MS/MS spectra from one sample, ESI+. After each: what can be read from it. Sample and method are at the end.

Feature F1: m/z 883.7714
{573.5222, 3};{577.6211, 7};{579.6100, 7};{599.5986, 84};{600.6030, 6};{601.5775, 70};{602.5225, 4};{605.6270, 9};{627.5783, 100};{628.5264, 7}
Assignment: The ion is C55H104NaO6+. A better scan would help confirm this. Retention time: 28.7 min.
Fragment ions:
- 579.6100 C39H79O2+
- 599.5986 C38H79O4+
- 601.5775 C37H77O5+

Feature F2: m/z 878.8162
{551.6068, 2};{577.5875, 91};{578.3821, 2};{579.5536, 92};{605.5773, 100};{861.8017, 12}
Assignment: Ion formula probably C55H108NO6+. A better scan would help confirm this. Retention time: 28.8 min.

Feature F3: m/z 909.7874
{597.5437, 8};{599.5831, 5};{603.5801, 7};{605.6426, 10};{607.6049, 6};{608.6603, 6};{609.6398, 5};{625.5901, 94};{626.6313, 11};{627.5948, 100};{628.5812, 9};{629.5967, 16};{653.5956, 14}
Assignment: C57H106NaO6+; most likely C57H106O6 as [M+Na]+. No structure assigned. Class: Glycerolipids. A better scan would help confirm this. Retention time: 28.9 min.
Fragment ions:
- 597.5437 C37H73O5+
- 607.6049 C40H79O3+
- 627.5948 C39H79O5+

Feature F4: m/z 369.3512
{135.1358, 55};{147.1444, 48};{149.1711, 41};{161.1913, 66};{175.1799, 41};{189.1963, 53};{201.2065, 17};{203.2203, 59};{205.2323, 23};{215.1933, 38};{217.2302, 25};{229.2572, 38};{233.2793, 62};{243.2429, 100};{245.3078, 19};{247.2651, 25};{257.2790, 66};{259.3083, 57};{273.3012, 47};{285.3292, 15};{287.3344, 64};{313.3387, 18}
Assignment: Ion formula probably C27H45+. A better scan would help confirm this. Some main peaks are unassigned, so the spectrum may be mixed. Retention time: 28.9 min.

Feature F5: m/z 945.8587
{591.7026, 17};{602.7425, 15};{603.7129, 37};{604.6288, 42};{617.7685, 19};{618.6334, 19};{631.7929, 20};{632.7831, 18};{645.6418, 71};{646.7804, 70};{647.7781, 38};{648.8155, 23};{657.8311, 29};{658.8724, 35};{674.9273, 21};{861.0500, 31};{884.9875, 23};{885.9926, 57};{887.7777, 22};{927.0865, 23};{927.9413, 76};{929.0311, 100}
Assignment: The ion is C59H113N2O6+. Another ion of the same compound would help confirm this. Retention time: 28.9 min.

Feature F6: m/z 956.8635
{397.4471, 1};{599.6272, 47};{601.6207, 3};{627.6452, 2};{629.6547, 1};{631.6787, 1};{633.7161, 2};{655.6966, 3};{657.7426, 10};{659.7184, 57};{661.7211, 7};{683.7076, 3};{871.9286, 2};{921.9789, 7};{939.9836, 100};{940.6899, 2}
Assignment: Ion formula probably C61H114NO6+. Some main peaks are unassigned, so the spectrum may be mixed. Retention time: 28.9 min.

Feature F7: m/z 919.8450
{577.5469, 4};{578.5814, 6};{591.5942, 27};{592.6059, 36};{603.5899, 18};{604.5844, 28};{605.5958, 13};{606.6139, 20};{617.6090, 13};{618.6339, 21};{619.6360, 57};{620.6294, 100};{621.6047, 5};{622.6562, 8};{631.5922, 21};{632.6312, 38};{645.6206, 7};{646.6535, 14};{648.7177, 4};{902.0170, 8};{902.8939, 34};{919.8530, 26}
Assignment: Ion formula probably C57H111N2O6+. Another ion of the same compound would help confirm this. Retention time: 29.0 min.

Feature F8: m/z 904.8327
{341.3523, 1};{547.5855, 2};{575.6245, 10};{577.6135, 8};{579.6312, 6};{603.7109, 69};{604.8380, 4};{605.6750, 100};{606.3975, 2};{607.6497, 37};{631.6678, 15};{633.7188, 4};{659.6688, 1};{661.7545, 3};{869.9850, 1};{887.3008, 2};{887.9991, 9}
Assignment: The ion is C57H110NO6+. A better scan would help confirm this. Retention time: 29.0 min.

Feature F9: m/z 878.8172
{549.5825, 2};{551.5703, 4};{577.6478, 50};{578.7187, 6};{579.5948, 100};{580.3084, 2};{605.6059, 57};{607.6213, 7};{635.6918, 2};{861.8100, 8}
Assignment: Ion formula probably C55H108NO6+. Retention time: 29.0 min.

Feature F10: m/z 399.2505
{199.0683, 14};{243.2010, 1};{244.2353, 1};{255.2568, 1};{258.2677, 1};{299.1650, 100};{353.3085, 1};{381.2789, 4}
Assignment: The ion is C18H40O7P+. A better scan would help confirm this. Some main peaks are unassigned, so the spectrum may be mixed. Retention time: 29.1 min.

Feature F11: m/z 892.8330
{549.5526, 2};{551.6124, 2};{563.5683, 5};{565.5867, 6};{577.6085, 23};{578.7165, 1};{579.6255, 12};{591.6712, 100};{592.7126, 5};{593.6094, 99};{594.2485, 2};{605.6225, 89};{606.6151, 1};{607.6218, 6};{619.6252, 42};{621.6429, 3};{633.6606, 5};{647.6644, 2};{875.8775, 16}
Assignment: Ion formula probably C56H110NO6+. A better scan would help confirm this. Retention time: 29.1 min.
Fragment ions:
- 605.6225 C41H81O2+

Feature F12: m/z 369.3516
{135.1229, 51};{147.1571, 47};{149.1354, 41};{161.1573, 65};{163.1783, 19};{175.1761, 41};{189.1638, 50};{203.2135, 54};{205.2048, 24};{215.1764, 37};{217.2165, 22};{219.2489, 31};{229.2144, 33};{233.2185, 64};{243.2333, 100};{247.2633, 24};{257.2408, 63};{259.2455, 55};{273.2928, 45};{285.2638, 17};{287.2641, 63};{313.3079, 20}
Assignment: Ion formula probably C27H45+. A better scan would help confirm this. Some main peaks are unassigned, so the spectrum may be mixed. Retention time: 29.1 min.

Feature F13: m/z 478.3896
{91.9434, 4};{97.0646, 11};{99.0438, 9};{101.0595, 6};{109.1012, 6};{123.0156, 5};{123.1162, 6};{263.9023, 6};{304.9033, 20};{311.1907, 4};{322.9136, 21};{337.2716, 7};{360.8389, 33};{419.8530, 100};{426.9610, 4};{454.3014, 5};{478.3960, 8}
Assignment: Ion formula probably C29H52NO4+. A better scan would help confirm this. Some main peaks are unassigned, so the spectrum may be mixed. Retention time: 29.2 min.

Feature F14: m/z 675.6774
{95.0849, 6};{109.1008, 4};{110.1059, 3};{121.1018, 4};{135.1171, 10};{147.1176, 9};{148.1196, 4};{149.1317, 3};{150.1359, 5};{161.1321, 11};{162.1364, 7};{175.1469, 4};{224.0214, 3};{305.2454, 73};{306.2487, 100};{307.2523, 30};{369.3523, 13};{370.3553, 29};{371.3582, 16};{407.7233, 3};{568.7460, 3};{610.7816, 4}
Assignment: Low-mass fragments fit 161.1321 C12H17+, 147.1176 C11H15+, 135.1171 C10H15+, 95.0849 C7H11+. Formula: undetermined. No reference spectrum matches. Retention time: 29.2 min.

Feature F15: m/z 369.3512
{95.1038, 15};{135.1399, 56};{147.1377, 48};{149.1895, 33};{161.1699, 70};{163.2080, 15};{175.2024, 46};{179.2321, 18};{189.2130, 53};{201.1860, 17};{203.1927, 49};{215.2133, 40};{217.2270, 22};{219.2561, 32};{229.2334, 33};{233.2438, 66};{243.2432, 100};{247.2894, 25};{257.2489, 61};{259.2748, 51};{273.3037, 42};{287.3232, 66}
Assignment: Ion formula probably C27H45+. A better scan would help confirm this. Some main peaks are unassigned, so the spectrum may be mixed. Retention time: 29.3 min.

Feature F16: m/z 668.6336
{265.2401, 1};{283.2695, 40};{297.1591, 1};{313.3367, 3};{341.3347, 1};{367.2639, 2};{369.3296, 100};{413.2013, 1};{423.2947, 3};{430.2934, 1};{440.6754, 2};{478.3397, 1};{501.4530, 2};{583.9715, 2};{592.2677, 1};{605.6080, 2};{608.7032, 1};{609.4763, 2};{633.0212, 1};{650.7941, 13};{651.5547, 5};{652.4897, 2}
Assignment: Ion formula probably C45H82NO2+. A better scan would help confirm this. Some main peaks are unassigned, so the spectrum may be mixed. Retention time: 29.3 min.

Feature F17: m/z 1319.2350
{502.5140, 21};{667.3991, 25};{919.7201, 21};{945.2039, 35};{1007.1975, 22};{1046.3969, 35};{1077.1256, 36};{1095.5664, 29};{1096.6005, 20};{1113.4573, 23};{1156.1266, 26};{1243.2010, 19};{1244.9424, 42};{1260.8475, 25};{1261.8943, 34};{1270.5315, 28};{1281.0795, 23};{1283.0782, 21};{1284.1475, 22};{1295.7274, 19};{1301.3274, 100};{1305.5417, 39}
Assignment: Ion formula probably C90H160NO4+. Another ion of the same compound would help confirm this. Retention time: 29.3 min.

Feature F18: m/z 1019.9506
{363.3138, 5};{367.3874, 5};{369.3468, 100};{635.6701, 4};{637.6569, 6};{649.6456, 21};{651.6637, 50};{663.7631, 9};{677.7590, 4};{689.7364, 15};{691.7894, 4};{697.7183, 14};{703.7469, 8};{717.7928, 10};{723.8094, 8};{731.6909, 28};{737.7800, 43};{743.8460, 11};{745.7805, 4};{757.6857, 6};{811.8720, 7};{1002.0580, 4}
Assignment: Ion formula probably C72H123O2+. A better scan would help confirm this. Some main peaks are unassigned, so the spectrum may be mixed. Retention time: 29.3 min.

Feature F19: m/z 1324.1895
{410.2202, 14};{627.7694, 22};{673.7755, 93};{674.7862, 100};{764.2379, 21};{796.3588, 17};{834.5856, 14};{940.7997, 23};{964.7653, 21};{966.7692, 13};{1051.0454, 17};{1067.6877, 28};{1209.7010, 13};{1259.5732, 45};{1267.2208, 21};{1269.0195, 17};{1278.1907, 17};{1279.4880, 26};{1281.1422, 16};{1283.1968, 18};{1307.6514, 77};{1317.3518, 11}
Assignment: The ion is C90H156NaO4+. Another ion of the same compound would help confirm this. Some main peaks are unassigned, so the spectrum may be mixed. Retention time: 29.3 min.

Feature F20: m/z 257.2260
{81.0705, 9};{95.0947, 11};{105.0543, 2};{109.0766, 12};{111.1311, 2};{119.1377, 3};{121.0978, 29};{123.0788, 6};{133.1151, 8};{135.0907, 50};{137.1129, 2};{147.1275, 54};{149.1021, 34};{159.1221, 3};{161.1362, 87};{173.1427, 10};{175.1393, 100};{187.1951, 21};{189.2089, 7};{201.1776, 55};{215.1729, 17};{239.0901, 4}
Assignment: The ion is C19H29+. A better scan would help confirm this. Some main peaks are unassigned, so the spectrum may be mixed. Retention time: 29.3 min.

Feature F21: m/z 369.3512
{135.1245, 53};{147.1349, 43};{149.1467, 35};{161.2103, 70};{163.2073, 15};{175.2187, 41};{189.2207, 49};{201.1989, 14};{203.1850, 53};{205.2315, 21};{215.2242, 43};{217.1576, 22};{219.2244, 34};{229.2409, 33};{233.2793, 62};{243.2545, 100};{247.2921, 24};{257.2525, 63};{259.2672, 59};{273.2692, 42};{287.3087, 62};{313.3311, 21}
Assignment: The ion is C27H45+. A better scan would help confirm this. Some main peaks are unassigned, so the spectrum may be mixed. Retention time: 29.4 min.

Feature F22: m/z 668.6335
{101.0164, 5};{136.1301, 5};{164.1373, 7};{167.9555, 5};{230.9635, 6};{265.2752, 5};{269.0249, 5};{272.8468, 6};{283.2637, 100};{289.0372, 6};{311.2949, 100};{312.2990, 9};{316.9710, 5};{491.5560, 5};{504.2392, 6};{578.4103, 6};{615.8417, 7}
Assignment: Lipid CE 18:1 (C45H78O2, [M+NH4]+); chains and positions are not fixed. A better scan would help confirm this. Retention time: 29.4 min.
Fragment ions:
- 283.2637 C18H35O2+
- 311.2949 C20H39O2+
- 491.5560 C35H71+

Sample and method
Organism: Homo sapiens
Acquired on: LTQ Velos ETD
Method: LC-MS/MS lipidomics, positive mode
Material: blood plasma
Data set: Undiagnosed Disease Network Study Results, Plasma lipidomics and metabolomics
